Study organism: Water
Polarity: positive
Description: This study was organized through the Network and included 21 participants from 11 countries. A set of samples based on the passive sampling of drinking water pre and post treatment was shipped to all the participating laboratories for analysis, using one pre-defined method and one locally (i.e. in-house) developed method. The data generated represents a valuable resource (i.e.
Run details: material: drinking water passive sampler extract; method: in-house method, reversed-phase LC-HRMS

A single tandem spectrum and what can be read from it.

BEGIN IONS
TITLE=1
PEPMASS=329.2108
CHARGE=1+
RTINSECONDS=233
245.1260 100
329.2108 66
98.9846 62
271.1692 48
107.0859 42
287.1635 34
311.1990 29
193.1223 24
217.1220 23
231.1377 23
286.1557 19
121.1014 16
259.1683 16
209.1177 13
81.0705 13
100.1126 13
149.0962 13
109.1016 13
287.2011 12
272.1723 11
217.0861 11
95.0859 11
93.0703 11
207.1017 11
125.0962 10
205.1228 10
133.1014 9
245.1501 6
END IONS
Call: Ion formula C21H29O3+; adduct and structure open.
Peaks:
- 329.2108 = C21H29O3+ (precursor)
- 287.2011 = C19H27O2+ (C2H2O lost)
- 287.1635 = C18H23O3+ (C3H6 lost)
- 286.1557 = C18H22O3+•
- 271.1692 = C18H23O2+ (C3H6O lost)
- 259.1683 = C17H23O2+ (C4H6O lost)
- 231.1377 = C15H19O2+ (C6H10O lost)
- 217.1220 = C14H17O2+
- 217.0861 = C13H13O3+
- 209.1177 = C12H17O3+
- 207.1017 = C12H15O3+
- 205.1228 = C13H17O2+
- 193.1223 = C12H17O2+
- 149.0962 = C10H13O+
- 133.1014 = C10H13+
- 125.0962 = C8H13O+
- 121.1014 = C9H13+
- 109.1016 = C8H13+
- 107.0859 = C8H11+
- 95.0859 = C7H11+
- 93.0703 = C7H9+
- 81.0705 = C6H9+
Structure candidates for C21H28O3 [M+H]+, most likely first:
- 18% CCCCCc1cc(O)c2c(c1)OC(C)(C)C1=C2CC(C)CC1=O
- 3% CCCCCc1cc(O)c2c(c1)OC(C)(C)C1=C2C(=O)C(C)CC1
- 3% CCCCCc1cc(O)c2c(c1)OC(C)(C)C1CC(C(C)=O)=CC21
- 76% other
